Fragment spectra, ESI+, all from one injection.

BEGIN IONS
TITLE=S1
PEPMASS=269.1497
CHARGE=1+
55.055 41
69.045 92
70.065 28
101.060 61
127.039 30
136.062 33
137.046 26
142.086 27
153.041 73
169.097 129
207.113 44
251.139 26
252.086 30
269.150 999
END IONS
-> Likely formula C13H20N2O4 ([M+H]+, ion C13H21N2O4+). Retention time: 32 s.
Peak formulas, by exact mass: 55.055 C4H7+; 69.045 C3H5N2+; 70.065 C4H8N+; 101.060 C5H9O2+; 127.039 C6H7O3+; 137.046 C7H7NO2+•; 142.086 C7H12NO2+; 169.097 C8H13N2O2+; 207.113 C11H15N2O2+ (C2H6O2 lost); 251.139 C13H19N2O3+ (H2O lost); 269.150 C13H21N2O4+ (precursor)

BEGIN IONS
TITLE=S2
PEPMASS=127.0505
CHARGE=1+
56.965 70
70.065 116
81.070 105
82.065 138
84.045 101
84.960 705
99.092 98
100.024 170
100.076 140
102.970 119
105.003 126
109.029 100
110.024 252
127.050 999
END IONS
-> Likely Thymine, Cc1cnc(O)nc1O (C5H6N2O2, [M+H]+). Retention time: 31 s.

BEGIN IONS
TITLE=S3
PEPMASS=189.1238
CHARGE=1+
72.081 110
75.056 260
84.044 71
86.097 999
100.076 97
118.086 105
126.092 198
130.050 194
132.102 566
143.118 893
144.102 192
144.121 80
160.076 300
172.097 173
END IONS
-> Likely formula C8H16N2O3 ([M+H]+, ion C8H17N2O3+). Likely class: Carboxylic acids and derivatives. A better scan would help confirm this. Retention time: 32 s.
Peak formulas, by exact mass: 72.081 C4H10N+; 75.056 C2H7N2O+; 84.044 C4H6NO+; 86.097 C5H12N+; 100.076 C5H10NO+ (C3H7NO2 lost); 118.086 C5H12NO2+ (C3H5NO lost); 126.092 C7H12NO+ (CH5NO2 lost); 130.050 C5H8NO3+ (C3H9N lost); 132.102 C6H14NO2+ (C2H3NO lost); 143.118 C7H15N2O+ (CH2O2 lost); 144.102 C7H14NO2+ (CH3NO lost); 172.097 C8H14NO3+ (NH3 lost)
Chance of each structure for C8H16N2O3 [M+H]+: Gly-Ile, CCC(C)C(NC(=O)CN)C(=O)O 0.39; Gly-Leu, CC(C)CC(NC(=O)CN)C(=O)O 0.04; none of these 0.57

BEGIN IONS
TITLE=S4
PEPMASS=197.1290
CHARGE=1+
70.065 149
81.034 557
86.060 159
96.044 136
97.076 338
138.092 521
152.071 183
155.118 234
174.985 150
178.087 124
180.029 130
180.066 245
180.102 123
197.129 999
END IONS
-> Likely formula C10H16N2O2 ([M+H]+, ion C10H17N2O2+). A better scan would help confirm this. Retention time: 32 s.
Peak formulas, by exact mass: 70.065 C4H8N+; 81.034 C5H5O+; 86.060 C4H8NO+; 96.044 C5H6NO+; 97.076 C5H9N2+; 138.092 C8H12NO+ (C2H5NO lost); 152.071 C8H10NO2+ (C2H7N lost); 155.118 C8H15N2O+ (C2H2O lost); 180.102 C10H14NO2+ (NH3 lost); 197.129 C10H17N2O2+ (precursor)

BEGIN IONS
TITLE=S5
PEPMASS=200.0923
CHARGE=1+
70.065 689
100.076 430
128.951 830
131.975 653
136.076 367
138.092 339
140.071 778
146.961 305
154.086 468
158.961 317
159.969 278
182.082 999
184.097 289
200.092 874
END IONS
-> Likely formula C9H13NO4 ([M+H]+, ion C9H14NO4+). A better scan would help confirm this. Retention time: 33 s.
Peak formulas, by exact mass: 70.065 C4H8N+; 100.076 C5H10NO+; 136.076 C8H10NO+ (CH2O2 + H2O lost); 138.092 C8H12NO+ (CH2O3 lost); 140.071 C7H10NO2+ (C2H4O2 lost); 154.086 C8H12NO2+ (CH2O2 lost); 182.082 C9H12NO3+ (H2O lost); 200.092 C9H14NO4+ (precursor)

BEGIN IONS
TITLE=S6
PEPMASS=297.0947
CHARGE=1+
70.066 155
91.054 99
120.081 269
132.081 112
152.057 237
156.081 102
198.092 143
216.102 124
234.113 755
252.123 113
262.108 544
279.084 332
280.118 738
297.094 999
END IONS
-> Mass differences fit H2O to 279.084. Fragments with one fitting formula: 132.081 C9H10N+, 120.081 C8H10N+, 91.054 C7H7+, 70.066 C4H8N+. Commonly read as 120.081 (phenylalanine immonium), 70.066 (proline immonium), though other structures fit. Retention time: 33 s.

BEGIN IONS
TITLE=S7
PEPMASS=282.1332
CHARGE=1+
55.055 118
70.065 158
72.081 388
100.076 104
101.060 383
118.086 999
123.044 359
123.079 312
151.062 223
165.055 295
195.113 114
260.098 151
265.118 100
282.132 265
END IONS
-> Ion formula probably C14H20NO5+. A better scan would help confirm this. Retention time: 34 s.
Peak formulas, by exact mass: 55.055 C4H7+; 70.065 C4H8N+; 72.081 C4H10N+; 100.076 C5H10NO+; 101.060 C5H9O2+; 118.086 C5H12NO2+; 123.044 C7H7O2+; 165.055 C9H9O3+; 282.132 C14H20NO5+ (precursor)
Chance of each structure for C14H19NO5 [M+H]+: Sanfetrinem, COC1CCCC2C1=C(C(=O)O)N1C(=O)C(C(C)O)C21 0.47; COC1CCC2C(=C(C(=O)O)N3C(=O)C(C(C)O)C23)C1 0.09; COC12CCCCC1=C(C(=O)O)N1C(=O)C(C(C)O)C12 0.03; none of these 0.41

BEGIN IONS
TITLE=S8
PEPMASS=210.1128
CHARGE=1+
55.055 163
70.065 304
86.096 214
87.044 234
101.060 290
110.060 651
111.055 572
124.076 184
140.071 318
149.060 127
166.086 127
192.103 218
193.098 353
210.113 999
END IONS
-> Likely formula C11H15NO3 ([M+H]+, ion C11H16NO3+). Retention time: 37 s.
Peak formulas, by exact mass: 55.055 C4H7+; 70.065 C4H8N+; 86.096 C5H12N+; 87.044 C4H7O2+; 101.060 C5H9O2+; 110.060 C6H8NO+; 124.076 C7H10NO+ (C4H6O2 lost); 140.071 C7H10NO2+ (C4H6O lost); 149.060 C9H9O2+ (C2H7NO lost); 166.086 C9H12NO2+ (C2H4O lost); 192.103 C11H14NO2+ (H2O lost); 210.113 C11H16NO3+ (precursor)

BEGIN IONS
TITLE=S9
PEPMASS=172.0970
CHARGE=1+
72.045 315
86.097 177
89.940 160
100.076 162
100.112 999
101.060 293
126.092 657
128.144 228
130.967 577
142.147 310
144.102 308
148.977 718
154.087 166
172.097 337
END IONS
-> Composition C8H14NO3+; not identified further. Retention time: 34 s.

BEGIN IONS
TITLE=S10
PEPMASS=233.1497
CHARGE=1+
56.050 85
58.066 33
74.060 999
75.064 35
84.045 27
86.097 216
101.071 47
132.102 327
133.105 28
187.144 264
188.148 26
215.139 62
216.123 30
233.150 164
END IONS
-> Likely formula C10H20N2O4 ([M+H]+, ion C10H21N2O4+). Likely class: Carboxylic acids and derivatives. Retention time: 32 s.
Peak formulas, by exact mass: 56.050 C3H6N+; 74.060 C3H8NO+; 86.097 C5H12N+; 101.071 C4H9N2O+; 132.102 C6H14NO2+; 187.144 C9H19N2O2+ (CH2O2 lost); 215.139 C10H19N2O3+ (H2O lost); 233.150 C10H21N2O4+ (precursor)
Chance of each structure for C10H20N2O4 [M+H]+: Threonylleucine, CC(C)CC(NC(=O)C(N)C(C)O)C(=O)O 0.30; Thr-Ile, CCC(C)C(NC(=O)C(N)C(C)O)C(=O)O 0.10; none of these 0.60

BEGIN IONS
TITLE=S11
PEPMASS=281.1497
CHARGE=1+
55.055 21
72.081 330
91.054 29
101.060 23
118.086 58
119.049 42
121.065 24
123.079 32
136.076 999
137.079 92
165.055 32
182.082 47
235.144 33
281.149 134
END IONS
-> Tentatively Val-Tyr, CC(C)C(N)C(=O)NC(Cc1ccc(O)cc1)C(=O)O or a related isomer (C14H20N2O4, [M+H]+). Likely class: Carboxylic acids and derivatives. Retention time: 36 s.
Peak formulas, by exact mass: 72.081 C4H10N+; 118.086 C5H12NO2+; 119.049 C8H7O+; 136.076 C8H10NO+; 182.082 C9H12NO3+ (C5H9NO lost); 281.149 C14H21N2O4+ (precursor)
Chance of each structure for C14H20N2O4 [M+H]+: Val-Tyr, CC(C)C(N)C(=O)NC(Cc1ccc(O)cc1)C(=O)O 0.22; Tyrosyl-Valine, CC(C)C(NC(=O)C(N)Cc1ccc(O)cc1)C(=O)O 0.05; none of these 0.73

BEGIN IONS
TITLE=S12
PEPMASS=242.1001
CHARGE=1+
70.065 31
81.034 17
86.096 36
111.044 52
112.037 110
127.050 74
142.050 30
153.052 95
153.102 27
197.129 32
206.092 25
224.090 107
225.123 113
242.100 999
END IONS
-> Composition C9H17NNaO5+; not identified further. Retention time: 35 s.
Peak formulas, by exact mass: 70.065 C4H8N+; 81.034 C5H5O+; 86.096 C5H12N+; 111.044 C6H7O2+; 112.037 C3H7NNaO2+; 142.050 C6H8NO3+; 153.052 C6H10NaO3+ (C3H7NO2 lost); 224.090 C9H15NNaO4+ (H2O lost); 242.100 C9H17NNaO5+ (precursor)

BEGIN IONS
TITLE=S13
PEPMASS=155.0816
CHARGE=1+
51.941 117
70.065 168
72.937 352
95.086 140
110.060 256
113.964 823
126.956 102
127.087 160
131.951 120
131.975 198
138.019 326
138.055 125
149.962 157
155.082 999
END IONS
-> Ion formula probably C7H11N2O2+. Much of the strong signal is not assigned to this ion. Retention time: 37 s.

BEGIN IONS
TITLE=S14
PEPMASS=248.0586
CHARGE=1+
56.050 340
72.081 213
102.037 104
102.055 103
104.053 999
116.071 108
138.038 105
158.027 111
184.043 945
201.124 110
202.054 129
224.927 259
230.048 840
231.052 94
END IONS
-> Likely formula C9H13NO5S ([M+H]+, ion C9H14NO5S+). Likely class: Carboxylic acids and derivatives. Retention time: 37 s.
Peak formulas, by exact mass: 56.050 C3H6N+; 72.081 C4H10N+; 102.037 C4H8NS+; 102.055 C4H8NO2+; 104.053 C4H10NS+; 116.071 C5H10NO2+; 138.038 C7H8NS+; 158.027 C6H8NO2S+ (C3H6O3 lost); 184.043 C8H10NO2S+ (CH2O2 + H2O lost); 202.054 C8H12NO3S+ (CH2O2 lost); 230.048 C9H12NO4S+ (H2O lost)
Chance of each structure for C9H13NO5S [M+H]+: CSCCC(NC(=O)C=CC(=O)O)C(=O)O 0.33; C=C(C(=O)O)C(=O)NC(CCSC)C(=O)O (in silico) 0.04; none of these 0.63

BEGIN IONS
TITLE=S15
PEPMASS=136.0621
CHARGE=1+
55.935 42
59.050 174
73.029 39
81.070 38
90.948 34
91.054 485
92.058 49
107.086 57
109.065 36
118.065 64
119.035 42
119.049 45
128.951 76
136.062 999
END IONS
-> Ion formula probably C5H6N5+. Retention time: 38 s.
